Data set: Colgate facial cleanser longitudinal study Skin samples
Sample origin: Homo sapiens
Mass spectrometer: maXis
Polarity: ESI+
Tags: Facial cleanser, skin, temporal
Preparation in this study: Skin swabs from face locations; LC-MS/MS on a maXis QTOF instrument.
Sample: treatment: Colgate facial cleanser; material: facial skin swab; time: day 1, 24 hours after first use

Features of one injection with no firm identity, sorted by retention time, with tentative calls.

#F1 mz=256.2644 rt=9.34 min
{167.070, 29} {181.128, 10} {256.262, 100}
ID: Ion formula C16H34NO+; adduct and structure open. A better scan would help confirm this.

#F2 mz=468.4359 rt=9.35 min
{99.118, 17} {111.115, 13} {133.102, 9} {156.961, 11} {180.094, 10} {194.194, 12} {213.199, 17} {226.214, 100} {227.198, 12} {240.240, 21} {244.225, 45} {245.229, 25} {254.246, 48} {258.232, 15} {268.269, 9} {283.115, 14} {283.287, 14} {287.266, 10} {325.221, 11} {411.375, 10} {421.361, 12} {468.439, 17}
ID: Ion formula probably C29H58NO3+. A better scan would help confirm this. Much of the strong signal is not assigned to this ion.

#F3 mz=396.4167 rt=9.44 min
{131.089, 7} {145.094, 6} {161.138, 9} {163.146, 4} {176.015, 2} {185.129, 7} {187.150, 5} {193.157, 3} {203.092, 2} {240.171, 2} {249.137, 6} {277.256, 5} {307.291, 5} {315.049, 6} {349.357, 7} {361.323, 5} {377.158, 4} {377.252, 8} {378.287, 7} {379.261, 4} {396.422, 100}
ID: Ion formula probably C26H54NO+. A better scan would help confirm this.

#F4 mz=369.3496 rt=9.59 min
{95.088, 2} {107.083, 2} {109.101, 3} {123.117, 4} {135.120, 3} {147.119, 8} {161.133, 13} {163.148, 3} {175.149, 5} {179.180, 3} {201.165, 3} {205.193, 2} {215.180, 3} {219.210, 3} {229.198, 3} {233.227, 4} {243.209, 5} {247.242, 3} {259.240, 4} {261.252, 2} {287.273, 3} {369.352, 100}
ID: Tentatively Cholesterol, CC(C)CCCC(C)C1CCC2C3CC=C4CC(O)CCC4(C)C3CCC12C (C27H46O, [M+H-H2O]+). Likely class: Steroids and steroid derivatives.
Possible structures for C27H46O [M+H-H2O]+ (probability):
  Cholesterol, CC(C)CCCC(C)C1CCC2C3CC=C4CC(O)CCC4(C)C3CCC12C (0.59)
  none of these (0.41)
Assigned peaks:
  369.352: precursor
  287.273: C21H35+ (loss of C6H10)
  259.240: C19H31+
  247.242: C18H31+
  243.209: C18H27+
  233.227: C17H29+
  219.210: C16H27+
  215.180: C16H23+
  205.193: C15H25+
  175.149: C13H19+
  163.148: C12H19+
  161.133: C12H17+
  123.117: C9H15+
  109.101: C8H13+

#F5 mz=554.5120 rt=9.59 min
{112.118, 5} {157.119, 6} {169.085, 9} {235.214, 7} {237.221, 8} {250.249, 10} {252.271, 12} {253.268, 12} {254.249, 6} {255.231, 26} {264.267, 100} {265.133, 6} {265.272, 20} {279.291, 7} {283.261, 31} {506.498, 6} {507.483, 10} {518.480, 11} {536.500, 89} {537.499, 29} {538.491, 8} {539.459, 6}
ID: Probably Cer 34:1;O3, C34H67NO4, as [M+H]+.
Assigned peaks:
  536.500: C34H66NO3+ (loss of H2O)
  283.261: C18H35O2+
  264.267: C18H34N+
  255.231: C16H31O2+
  237.221: C16H29O+
  169.085: C9H13O3+

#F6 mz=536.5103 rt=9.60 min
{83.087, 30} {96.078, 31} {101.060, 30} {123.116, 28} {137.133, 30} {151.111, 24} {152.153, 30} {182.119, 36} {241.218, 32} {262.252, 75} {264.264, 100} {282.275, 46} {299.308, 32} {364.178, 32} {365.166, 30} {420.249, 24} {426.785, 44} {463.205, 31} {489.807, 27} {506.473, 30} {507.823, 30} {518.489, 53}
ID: Low-mass fragments fit 137.133 C10H17+, 101.060 C5H9O2+. No confident formula. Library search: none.

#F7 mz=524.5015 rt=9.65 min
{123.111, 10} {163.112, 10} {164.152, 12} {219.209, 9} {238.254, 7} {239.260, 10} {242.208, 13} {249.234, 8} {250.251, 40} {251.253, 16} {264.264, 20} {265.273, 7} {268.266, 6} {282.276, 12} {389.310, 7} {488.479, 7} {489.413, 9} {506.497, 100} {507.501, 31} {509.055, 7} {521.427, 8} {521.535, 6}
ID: Ion formula C33H66NO3+; adduct and structure open. A better scan would help confirm this.

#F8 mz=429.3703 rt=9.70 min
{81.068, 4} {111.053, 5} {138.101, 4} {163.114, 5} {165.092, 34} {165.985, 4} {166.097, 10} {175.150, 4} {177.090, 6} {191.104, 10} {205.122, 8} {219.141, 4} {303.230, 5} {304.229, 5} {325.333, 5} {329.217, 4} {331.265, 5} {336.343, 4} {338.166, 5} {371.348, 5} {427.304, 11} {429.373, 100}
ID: Ion formula C29H49O2+; adduct and structure open.

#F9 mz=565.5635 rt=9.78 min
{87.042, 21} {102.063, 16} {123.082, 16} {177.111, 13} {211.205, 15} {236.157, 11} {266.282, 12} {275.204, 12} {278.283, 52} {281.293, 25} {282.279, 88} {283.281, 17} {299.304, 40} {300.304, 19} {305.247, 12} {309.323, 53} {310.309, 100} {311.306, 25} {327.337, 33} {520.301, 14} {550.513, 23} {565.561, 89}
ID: Ion formula probably C36H73N2O2+.
Possible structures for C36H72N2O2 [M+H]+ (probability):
  N-[2-(hexadecanoylamino)ethyl]octadecanamide, CCCCCCCCCCCCCCCCCC(=O)NCCNC(=O)CCCCCCCCCCCCCCC (0.37)
  N-[4-(hexadecanoylamino)butyl]hexadecanamide, CCCCCCCCCCCCCCCC(=O)NCCCCNC(=O)CCCCCCCCCCCCCCC (0.05)
  none of these (0.58)
Assigned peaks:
  565.561: precursor
  327.337: C20H43N2O+
  311.306: C19H39N2O+
  310.309: C20H40NO+
  309.323: C20H41N2+
  305.247: C20H33O2+
  299.304: C18H39N2O+
  282.279: C18H36NO+
  281.293: C18H37N2+
  278.283: C19H36N+
  266.282: C18H36N+
  211.205: C14H27O+

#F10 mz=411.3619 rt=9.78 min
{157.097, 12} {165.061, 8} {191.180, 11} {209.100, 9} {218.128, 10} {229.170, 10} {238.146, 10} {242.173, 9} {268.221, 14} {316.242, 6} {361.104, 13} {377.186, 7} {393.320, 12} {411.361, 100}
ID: Ion formula probably C29H47O+. A better scan would help confirm this.

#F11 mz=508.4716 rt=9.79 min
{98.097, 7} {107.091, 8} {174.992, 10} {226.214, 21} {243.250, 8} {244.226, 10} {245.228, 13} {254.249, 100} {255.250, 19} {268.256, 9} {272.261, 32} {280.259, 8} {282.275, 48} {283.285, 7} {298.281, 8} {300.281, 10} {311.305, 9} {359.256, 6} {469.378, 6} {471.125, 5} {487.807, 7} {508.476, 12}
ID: Ion formula probably C32H62NO3+. A better scan would help confirm this.

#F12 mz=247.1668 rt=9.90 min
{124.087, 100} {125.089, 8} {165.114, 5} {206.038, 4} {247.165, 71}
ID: Ion formula probably C12H19N6+. A better scan would help confirm this.
Assigned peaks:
  247.165: precursor
  165.114: C8H13N4+ (loss of C4H6N2)
  124.087: C6H10N3+

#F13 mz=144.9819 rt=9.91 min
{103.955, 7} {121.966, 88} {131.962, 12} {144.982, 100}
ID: Likely inorganic or metal-containing ion.

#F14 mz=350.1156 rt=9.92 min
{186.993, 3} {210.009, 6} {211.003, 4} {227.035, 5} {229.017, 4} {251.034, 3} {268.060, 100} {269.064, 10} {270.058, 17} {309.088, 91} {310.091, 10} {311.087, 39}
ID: Ion formula probably C19H17ClN5+. This ion alone may not settle the call. Much of the strong signal is not assigned to this ion.

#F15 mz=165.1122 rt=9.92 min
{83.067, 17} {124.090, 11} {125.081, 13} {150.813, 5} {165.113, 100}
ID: Ion formula probably C8H13N4+. A better scan would help confirm this.

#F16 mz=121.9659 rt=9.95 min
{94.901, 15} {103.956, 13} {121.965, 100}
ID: Likely inorganic or metal-containing ion. A better scan would help confirm this.

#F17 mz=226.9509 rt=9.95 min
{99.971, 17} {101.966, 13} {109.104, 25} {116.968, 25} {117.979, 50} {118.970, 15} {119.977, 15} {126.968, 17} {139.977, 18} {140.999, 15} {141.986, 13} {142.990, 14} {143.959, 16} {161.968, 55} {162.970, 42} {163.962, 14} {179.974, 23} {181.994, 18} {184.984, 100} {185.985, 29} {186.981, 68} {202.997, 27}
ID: Likely inorganic or metal-containing ion. A better scan would help confirm this.

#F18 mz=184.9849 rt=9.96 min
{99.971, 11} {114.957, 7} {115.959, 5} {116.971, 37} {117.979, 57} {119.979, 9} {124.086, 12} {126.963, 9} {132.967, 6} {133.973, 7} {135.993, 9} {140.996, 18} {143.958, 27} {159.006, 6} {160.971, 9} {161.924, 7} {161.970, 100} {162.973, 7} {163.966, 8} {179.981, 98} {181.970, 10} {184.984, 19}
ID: Likely inorganic or metal-containing ion.

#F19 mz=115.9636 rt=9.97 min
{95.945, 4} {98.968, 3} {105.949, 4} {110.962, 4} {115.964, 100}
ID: Likely inorganic or metal-containing ion. A better scan would help confirm this.

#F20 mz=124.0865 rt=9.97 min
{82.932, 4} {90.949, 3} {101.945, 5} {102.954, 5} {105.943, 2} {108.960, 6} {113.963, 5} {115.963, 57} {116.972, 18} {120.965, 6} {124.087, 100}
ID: Ion formula probably C6H10N3+.

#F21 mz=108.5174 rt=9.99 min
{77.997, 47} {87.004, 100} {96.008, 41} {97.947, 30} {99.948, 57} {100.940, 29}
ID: Likely inorganic or metal-containing ion. A better scan would help confirm this.

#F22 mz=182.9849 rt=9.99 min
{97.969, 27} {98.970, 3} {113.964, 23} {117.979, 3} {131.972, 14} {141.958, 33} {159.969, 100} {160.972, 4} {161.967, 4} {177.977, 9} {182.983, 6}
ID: Likely inorganic or metal-containing ion.
